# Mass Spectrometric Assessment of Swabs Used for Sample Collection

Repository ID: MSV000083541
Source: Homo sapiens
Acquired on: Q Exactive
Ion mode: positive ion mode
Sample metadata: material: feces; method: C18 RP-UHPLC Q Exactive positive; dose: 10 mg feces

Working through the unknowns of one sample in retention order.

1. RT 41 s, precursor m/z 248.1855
86.0965 ... 100.00 [C5H12N+ (C7H14O4 lost)]
116.0707 ... 78.61 [C5H10NO2+ (C7H16O2 lost)]
84.0810 ... 72.29 [C5H10N+ (C7H16O4 lost)]
156.1019 ... 55.81
167.1069 ... 54.91 [C10H15O2+ (C2H11NO2 lost)]
70.0656 ... 54.76 [C4H8N+ (C8H18O4 lost)]
104.0526 ... 50.58
72.0810 ... 46.44 [C4H10N+ (C8H16O4 lost)]
100.0757 ... 38.13 [C5H10NO+ (C7H16O3 lost)]
130.0863 ... 37.00 [C6H12NO2+ (C6H14O2 lost)]
129.1022 ... 36.52
85.0648 ... 34.99 [C5H9O+ (C7H17NO3 lost)]
101.0597 ... 32.01 [C5H9O2+ (C7H17NO2 lost)]
107.0493 ... 31.89 [C7H7O+ (C5H19NO3 lost)]
Annotation: Ion C12H26NO4+, likely [M+H]+ of C12H25NO4; structure open.

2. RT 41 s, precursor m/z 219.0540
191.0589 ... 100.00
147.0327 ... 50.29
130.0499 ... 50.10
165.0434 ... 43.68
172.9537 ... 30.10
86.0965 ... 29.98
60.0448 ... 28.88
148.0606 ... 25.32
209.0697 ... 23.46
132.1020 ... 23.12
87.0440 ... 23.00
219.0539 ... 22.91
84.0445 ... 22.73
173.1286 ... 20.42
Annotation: Probably not a sample metabolite as such: calcium adduct ion, CaC7H15O5+. A better scan would help confirm this.

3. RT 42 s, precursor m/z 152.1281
73.0651 ... 100.00 [C4H9O+ (C2H9NO2 lost)]
89.0598 ... 34.57 [C4H9O2+ (C2H9NO lost)]
135.1015 ... 22.89 [C6H15O3+ (NH3 lost)]
125.0598 ... 13.44
118.0463 ... 12.09
97.0648 ... 10.81
111.0441 ... 10.23
111.9683 ... 5.98
56.9653 ... 5.85
117.0911 ... 5.85 [C6H13O2+ (H2O + NH3 lost)]
135.0805 ... 5.62
95.0493 ... 5.04
79.0545 ... 4.70
107.0855 ... 4.53
Annotation: Tentatively 2-(2-Ethoxyethoxy)ethanol, CCOCCOCCO (C6H14O3, [M+NH4]+). Likely class: Organooxygen compounds.
Chance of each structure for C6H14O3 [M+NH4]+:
0.64 2-(2-Ethoxyethoxy)ethanol, CCOCCOCCO
0.36 not listed

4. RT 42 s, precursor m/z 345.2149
72.0810 ... 100.00 [C4H10N+]
183.1129 ... 81.49 [C9H15N2O2+ (C6H14N2O3 lost)]
118.0862 ... 73.58 [C5H12NO2+]
86.0965 ... 62.45 [C5H12N+]
116.0706 ... 54.39 [C5H10NO2+]
201.1231 ... 50.29 [C9H17N2O3+ (C6H12N2O2 lost)]
70.0654 ... 24.08 [C4H8N+]
182.1292 ... 22.38 [C9H16N3O+ (C6H13NO4 lost)]
84.0809 ... 19.98 [C5H10N+]
129.1024 ... 16.37 [C6H13N2O+]
84.0445 ... 15.70 [C4H6NO+]
184.0425 ... 14.95
203.0231 ... 14.58
157.1335 ... 13.43 [C8H17N2O+ (C7H12N2O4 lost)]
Annotation: [M+H]+ of C15H28N4O5; a weak lead is Gln-Val-Val, CC(C)C(NC(=O)C(NC(=O)C(N)CCC(N)=O)C(C)C)C(=O)O or something close to it.
Chance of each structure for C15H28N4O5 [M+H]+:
0.39 Gln-Val-Val, CC(C)C(NC(=O)C(NC(=O)C(N)CCC(N)=O)C(C)C)C(=O)O
0.61 not listed

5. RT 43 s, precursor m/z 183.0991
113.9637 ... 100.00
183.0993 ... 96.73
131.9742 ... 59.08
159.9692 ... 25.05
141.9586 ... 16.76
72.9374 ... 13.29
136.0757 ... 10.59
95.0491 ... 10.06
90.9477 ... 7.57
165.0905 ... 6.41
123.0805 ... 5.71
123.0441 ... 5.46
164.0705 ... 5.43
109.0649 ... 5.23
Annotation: Reads as inorganic or metal-containing ion. A better scan would help confirm this.

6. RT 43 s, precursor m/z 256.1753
89.0597 ... 100.00 [C4H9O2+ (C6H17NO4 lost)]
133.0859 ... 57.47 [C6H13O3+ (C4H13NO3 lost)]
239.1489 ... 48.19 [C10H23O6+ (NH3 lost)]
177.1121 ... 9.19 [C8H17O4+ (C2H9NO2 lost)]
151.0967 ... 5.03 [C6H15O4+ (C4H11NO2 lost)]
195.1230 ... 3.53
107.0702 ... 3.06
160.0760 ... 2.94
228.1819 ... 2.83
240.1525 ... 2.47
70.0654 ... 2.28
Annotation: [M+NH4]+ of C10H22O6; probably pentaethylene glycol, OCCOCCOCCOCCOCCO or a near isomer.
Chance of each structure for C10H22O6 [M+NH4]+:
0.46 pentaethylene glycol, OCCOCCOCCOCCOCCO
0.54 not listed

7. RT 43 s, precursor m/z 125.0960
84.9598 ... 100.00
107.0855 ... 57.28 [C8H11+ (H2O lost)]
125.0962 ... 44.14 [precursor]
83.0493 ... 33.40 [C5H7O+ (C3H6 lost)]
55.0547 ... 30.83 [C4H7+ (C4H6O lost)]
102.9703 ... 26.22
79.0544 ... 17.24 [C6H7+ (C2H6O lost)]
69.0338 ... 16.65 [C4H5O+ (C4H8 lost)]
120.9809 ... 13.92
97.0648 ... 13.15 [C6H9O+ (C2H4 lost)]
81.0700 ... 12.46 [C6H9+ (C2H4O lost)]
56.9653 ... 9.11
83.0857 ... 8.51 [C6H11+ (C2H2O lost)]
55.0184 ... 7.95 [C3H3O+ (C5H10 lost)]
Annotation: Ion formula probably C8H13O+. Likely class: Organooxygen compounds. May be an in-source fragment.

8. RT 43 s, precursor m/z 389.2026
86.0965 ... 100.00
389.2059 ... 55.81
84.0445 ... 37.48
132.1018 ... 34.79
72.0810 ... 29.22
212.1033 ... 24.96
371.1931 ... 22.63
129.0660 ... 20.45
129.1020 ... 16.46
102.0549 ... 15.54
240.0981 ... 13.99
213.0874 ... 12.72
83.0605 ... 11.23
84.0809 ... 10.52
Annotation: Precursor loses H2O to 371.1931. Ranked ion formulas (unconfirmed): C16H29N4O7+ 0.61. Top candidate: [M+H]+ of C16H28N4O7. Assuming C16H29N4O7+: fragments: 371.1931 C16H27N4O6+, 240.0981 C10H14N3O4+, 213.0874 C9H13N2O4+, 212.1033 C9H14N3O3+, 132.1018 C6H14NO2+, 129.1020 C6H13N2O+, 129.0660 C5H9N2O2+, 102.0549 C4H8NO2+, 86.0965 C5H12N+, 84.0809 C5H10N+, 84.0445 C4H6NO+, 83.0605 C4H7N2+, 72.0810 C4H10N+. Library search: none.

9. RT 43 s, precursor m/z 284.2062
239.1488 ... 100.00 [C10H23O6+ (C2H7N lost)]
89.0597 ... 89.45 [C4H9O2+ (C8H21NO4 lost)]
133.0859 ... 71.29 [C6H13O3+ (C6H17NO3 lost)]
177.1124 ... 11.43
183.1128 ... 10.03
83.0605 ... 9.31
151.0965 ... 6.27 [C6H15O4+ (C6H15NO2 lost)]
240.1521 ... 5.87
195.1232 ... 4.97 [C8H19O5+ (C4H11NO lost)]
101.0597 ... 3.07
242.9946 ... 2.98
55.0548 ... 2.33
107.0698 ... 2.04
184.1166 ... 2.03
Annotation: Tentatively 3,6,9,12,15-Pentaoxaheptadecan-1-ol, CCOCCOCCOCCOCCOCCO (C12H26O6, [M+NH4]+). Likely class: Organooxygen compounds.
Chance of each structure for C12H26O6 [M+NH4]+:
0.54 3,6,9,12,15-Pentaoxaheptadecan-1-ol, CCOCCOCCOCCOCCOCCO
0.46 not listed

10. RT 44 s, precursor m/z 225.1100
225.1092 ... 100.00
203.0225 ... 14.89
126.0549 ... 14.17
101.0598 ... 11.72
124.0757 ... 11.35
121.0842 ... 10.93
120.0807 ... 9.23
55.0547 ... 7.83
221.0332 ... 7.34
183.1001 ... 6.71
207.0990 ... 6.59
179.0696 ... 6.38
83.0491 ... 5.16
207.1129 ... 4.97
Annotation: Precursor loses H2O to 207.0990, C2H2O to 183.1001, C2H6O to 179.0696. Small ions: 120.0807 C8H10N+, 55.0547 C4H7+. No formula scored well. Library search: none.

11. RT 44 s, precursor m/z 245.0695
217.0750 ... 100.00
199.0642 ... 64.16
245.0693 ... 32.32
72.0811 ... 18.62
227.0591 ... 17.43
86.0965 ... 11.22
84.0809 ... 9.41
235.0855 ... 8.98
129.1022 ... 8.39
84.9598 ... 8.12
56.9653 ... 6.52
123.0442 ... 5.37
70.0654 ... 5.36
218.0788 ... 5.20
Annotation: Reads as metal adduct ion.

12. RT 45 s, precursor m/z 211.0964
149.0598 ... 100.00 [C9H9O2+ (C2H6O2 lost)]
105.0335 ... 49.34 [C7H5O+ (C4H10O3 lost)]
167.0703 ... 46.70 [C9H11O3+ (C2H4O lost)]
194.0939 ... 18.58 [C11H14O3+•]
109.0762 ... 13.64
181.0860 ... 13.62 [C10H13O3+ (CH2O lost)]
211.0948 ... 9.82 [precursor]
138.0914 ... 9.39
166.0860 ... 8.88
124.0757 ... 7.53
184.0973 ... 7.45
87.0442 ... 6.72 [C4H7O2+ (C7H8O2 lost)]
184.0604 ... 6.28
121.0648 ... 5.98 [C8H9O+ (C3H6O3 lost)]
Annotation: Ion C11H15O4+, likely [M+H]+ of C11H14O4; structure open.

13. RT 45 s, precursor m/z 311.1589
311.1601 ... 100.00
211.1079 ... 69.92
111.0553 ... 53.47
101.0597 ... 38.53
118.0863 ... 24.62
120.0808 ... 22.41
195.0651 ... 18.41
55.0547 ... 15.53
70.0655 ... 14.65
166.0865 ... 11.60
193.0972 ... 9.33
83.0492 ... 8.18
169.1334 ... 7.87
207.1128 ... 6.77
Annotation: Small ions: 120.0808 C8H10N+, 118.0863 C5H12NO2+, 111.0553 C5H7N2O+, 83.0492 C5H7O+, 70.0655 C4H8N+, 55.0547 C4H7+. Ranked ion formulas (unconfirmed): C15H23N2O5+ 0.35. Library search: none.

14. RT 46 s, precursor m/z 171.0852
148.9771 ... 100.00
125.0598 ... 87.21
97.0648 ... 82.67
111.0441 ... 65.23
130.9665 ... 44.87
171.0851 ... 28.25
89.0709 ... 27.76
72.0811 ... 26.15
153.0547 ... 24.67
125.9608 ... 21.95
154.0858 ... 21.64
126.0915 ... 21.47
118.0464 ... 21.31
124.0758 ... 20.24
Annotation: Small ions: 89.0709 C3H9N2O+. No formula scored well. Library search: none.

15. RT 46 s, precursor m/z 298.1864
253.1279 ... 100.00 [C10H21O7+ (C2H7N lost)]
103.0390 ... 97.06 [C4H7O3+ (C8H21NO4 lost)]
222.0762 ... 85.92
70.0654 ... 68.32
207.1231 ... 57.72 [C9H19O5+ (C3H9NO2 lost)]
264.0860 ... 56.30
87.0441 ... 54.44 [C4H7O2+]
133.0854 ... 52.38 [C6H13O3+ (C6H15NO4 lost)]
89.0596 ... 46.69 [C4H9O2+]
101.0597 ... 42.79 [C5H9O2+ (C7H19NO5 lost)]
194.0809 ... 39.16
84.0808 ... 33.89
131.0700 ... 33.23 [C6H11O3+ (C6H17NO4 lost)]
178.0859 ... 32.15
Annotation: Ion formula probably C12H28NO7+. A better scan would help confirm this.

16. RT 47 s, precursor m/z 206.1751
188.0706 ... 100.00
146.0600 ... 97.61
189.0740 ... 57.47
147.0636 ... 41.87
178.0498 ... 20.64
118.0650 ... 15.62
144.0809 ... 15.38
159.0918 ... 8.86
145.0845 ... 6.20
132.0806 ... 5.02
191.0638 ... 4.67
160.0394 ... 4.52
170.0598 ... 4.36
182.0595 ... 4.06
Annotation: Composition C10H24NO3+; not identified further. A better scan would help confirm this. Some main peaks are unassigned, so the spectrum may be mixed.

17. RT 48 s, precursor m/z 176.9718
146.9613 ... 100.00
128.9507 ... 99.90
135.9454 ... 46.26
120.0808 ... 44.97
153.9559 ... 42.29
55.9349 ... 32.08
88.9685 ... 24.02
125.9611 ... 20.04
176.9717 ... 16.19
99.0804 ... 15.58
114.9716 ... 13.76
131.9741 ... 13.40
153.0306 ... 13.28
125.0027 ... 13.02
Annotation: Reads as inorganic or metal-containing ion.

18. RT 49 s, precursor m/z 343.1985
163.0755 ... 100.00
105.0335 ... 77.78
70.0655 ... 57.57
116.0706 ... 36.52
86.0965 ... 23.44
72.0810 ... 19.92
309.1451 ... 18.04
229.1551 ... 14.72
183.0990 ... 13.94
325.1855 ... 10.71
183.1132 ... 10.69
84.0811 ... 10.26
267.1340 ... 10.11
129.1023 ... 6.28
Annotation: Ranked ion formulas (unconfirmed): C15H27N4O5+ 0.59. Top candidate: [M+H]+ of C15H26N4O5. Assuming C15H27N4O5+: fragment formulas: 325.1855 C15H25N4O4+, 267.1340 C13H19N2O4+, 229.1551 C11H21N2O3+, 183.1132 C9H15N2O2+, 163.0755 C10H11O2+, 129.1023 C6H13N2O+, 116.0706 C5H10NO2+, 105.0335 C7H5O+, 86.0965 C5H12N+, 84.0811 C5H10N+, 72.0810 C4H10N+, 70.0655 C4H8N+. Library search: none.

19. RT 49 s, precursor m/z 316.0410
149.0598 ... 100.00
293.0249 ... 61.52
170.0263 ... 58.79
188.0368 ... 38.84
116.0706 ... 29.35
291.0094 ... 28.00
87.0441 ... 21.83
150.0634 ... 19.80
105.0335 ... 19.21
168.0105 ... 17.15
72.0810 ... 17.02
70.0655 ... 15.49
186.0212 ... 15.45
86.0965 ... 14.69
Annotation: Probably not a sample metabolite as such: iron adduct ion, FeC18H14NO+.

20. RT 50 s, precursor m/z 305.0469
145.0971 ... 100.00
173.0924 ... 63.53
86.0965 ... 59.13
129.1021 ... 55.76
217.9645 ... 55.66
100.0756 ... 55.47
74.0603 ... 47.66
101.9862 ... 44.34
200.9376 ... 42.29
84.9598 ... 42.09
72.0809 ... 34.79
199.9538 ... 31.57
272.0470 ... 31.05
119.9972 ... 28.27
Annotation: Small ions: 86.0965 C5H12N+, 74.0603 C3H8NO+, 72.0809 C4H10N+. No formula scored well. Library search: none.

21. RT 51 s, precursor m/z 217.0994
72.0811 ... 100.00 [C4H10N+ (C5H7NO2S lost)]
146.0270 ... 69.63 [C5H8NO2S+ (C4H9N lost)]
100.0216 ... 27.20 [C4H6NS+ (C5H11NO2 lost)]
217.1016 ... 22.57 [precursor]
121.0647 ... 14.65 [C8H9O+ (CH8N2OS lost)]
176.9718 ... 9.17
113.0597 ... 8.55 [C6H9O2+ (C3H8N2S lost)]
55.0547 ... 8.14 [C4H7+ (C5H10N2O2S lost)]
153.0911 ... 7.33 [C9H13O2+ (H4N2S lost)]
100.0756 ... 6.87 [C5H10NO+ (C4H7NOS lost)]
152.1071 ... 5.77 [C9H14NO+ (H3NOS lost)]
158.1175 ... 5.65 [C8H16NO2+ (CHNS lost)]
95.0491 ... 5.51 [C6H7O+ (C3H10N2OS lost)]
194.9429 ... 4.97
Annotation: Ion C9H17N2O2S+, likely [M+H]+ of C9H16N2O2S; structure open. Likely class: Carboxylic acids and derivatives.

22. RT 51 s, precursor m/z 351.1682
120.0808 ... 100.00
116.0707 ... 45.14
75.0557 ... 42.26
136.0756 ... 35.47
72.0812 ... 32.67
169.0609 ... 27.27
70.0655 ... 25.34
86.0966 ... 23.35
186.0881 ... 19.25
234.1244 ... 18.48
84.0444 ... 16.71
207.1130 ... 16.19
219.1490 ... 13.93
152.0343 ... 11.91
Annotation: Small ions: 169.0609 C7H9N2O3+, 120.0808 C8H10N+, 116.0707 C5H10NO2+, 86.0966 C5H12N+, 84.0444 C4H6NO+, 75.0557 C2H7N2O+, 72.0812 C4H10N+, 70.0655 C4H8N+. Ranked ion formulas (unconfirmed): C21H23N2O3+ 0.26. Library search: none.

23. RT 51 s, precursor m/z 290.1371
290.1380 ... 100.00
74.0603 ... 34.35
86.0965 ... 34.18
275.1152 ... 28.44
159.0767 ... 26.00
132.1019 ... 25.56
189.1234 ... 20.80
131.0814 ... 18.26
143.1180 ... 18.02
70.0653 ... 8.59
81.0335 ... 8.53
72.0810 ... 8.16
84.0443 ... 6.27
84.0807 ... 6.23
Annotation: Small ions: 143.1180 C7H15N2O+, 131.0814 C5H11N2O2+, 86.0965 C5H12N+, 84.0807 C5H10N+, 84.0443 C4H6NO+, 74.0603 C3H8NO+, 72.0810 C4H10N+, 70.0653 C4H8N+. No formula scored well. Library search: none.

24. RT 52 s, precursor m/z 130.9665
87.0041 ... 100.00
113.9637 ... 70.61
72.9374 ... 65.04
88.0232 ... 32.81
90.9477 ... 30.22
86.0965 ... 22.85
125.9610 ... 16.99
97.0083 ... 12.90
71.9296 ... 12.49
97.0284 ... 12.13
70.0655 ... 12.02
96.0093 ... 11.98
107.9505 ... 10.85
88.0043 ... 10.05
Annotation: Probably not a sample metabolite as such: iron adduct ion, FeC2H5NO2+.

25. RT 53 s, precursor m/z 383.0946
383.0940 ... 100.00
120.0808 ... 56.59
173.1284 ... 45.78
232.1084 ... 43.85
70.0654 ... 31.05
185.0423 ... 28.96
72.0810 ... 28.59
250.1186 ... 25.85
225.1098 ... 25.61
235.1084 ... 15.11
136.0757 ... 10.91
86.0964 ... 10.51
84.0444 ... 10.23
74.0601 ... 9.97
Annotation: Small ions: 120.0808 C8H10N+, 86.0964 C5H12N+, 84.0444 C4H6NO+, 74.0601 C3H8NO+, 72.0810 C4H10N+, 70.0654 C4H8N+. No formula scored well. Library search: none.

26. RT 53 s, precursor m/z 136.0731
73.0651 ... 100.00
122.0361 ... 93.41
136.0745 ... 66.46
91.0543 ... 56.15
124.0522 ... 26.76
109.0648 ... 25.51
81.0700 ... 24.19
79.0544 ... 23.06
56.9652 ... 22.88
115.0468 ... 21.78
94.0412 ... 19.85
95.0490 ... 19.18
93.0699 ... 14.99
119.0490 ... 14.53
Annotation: Small ions: 81.0700 C6H9+, 73.0651 C4H9O+. No formula scored well. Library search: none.

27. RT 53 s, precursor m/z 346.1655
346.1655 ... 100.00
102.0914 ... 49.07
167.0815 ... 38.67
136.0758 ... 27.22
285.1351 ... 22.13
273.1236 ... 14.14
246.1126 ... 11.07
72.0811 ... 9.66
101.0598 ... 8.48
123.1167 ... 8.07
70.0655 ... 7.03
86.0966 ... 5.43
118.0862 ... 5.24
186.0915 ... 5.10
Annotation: Small ions: 136.0758 C8H10NO+, 123.1167 C9H15+, 118.0862 C5H12NO2+, 101.0598 C5H9O2+, 86.0966 C5H12N+, 72.0811 C4H10N+, 70.0655 C4H8N+. No formula scored well. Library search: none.

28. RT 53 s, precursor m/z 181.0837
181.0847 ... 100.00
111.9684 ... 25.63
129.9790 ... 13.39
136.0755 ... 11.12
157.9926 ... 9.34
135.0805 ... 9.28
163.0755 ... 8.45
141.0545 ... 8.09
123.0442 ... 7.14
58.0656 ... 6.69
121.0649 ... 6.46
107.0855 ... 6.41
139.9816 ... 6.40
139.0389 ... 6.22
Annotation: Ion formula probably C8H14NaO3+. This spectrum alone may not be enough to confirm it.

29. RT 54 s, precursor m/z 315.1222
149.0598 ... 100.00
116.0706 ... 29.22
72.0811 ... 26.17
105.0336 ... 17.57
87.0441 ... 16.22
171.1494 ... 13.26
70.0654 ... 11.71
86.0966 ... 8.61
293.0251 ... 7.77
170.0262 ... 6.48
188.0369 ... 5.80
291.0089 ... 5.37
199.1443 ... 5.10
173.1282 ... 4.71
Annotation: Small ions: 171.1494 C9H19N2O+, 116.0706 C5H10NO2+, 87.0441 C4H7O2+, 86.0966 C5H12N+, 72.0811 C4H10N+, 70.0654 C4H8N+. No formula scored well. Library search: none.
